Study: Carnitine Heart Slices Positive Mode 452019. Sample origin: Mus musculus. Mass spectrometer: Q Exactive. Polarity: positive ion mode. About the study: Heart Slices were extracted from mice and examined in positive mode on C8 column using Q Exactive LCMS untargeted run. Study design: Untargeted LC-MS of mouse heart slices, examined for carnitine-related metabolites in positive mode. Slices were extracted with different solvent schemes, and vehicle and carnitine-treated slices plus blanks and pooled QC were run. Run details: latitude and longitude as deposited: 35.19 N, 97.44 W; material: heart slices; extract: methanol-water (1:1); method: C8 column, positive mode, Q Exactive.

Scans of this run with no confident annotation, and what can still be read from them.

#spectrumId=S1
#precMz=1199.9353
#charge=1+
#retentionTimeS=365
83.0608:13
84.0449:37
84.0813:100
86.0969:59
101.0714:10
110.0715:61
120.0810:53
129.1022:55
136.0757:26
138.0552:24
Fragments with one fitting formula: 110.0715 C5H8N3+, 86.0969 C5H12N+, 84.0813 C5H10N+. Often a marker: 110.0715 (histidine immonium), 86.0969 (leucine or isoleucine immonium), 84.0813 (lysine or pipecolate immonium); isomers are possible.

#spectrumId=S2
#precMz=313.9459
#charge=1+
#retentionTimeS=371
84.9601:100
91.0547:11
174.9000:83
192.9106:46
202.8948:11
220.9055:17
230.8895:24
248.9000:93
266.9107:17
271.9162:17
Likely inorganic or metal-containing ion. Estimated probability 0.80.

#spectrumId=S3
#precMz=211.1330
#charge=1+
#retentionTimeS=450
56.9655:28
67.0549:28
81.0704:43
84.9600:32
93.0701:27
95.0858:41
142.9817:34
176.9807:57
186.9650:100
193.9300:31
Assigned ions: 95.0858 C7H11+, 81.0704 C6H9+, 67.0549 C5H7+. Ion formula probably C12H19O3+. Estimated probability 0.72.
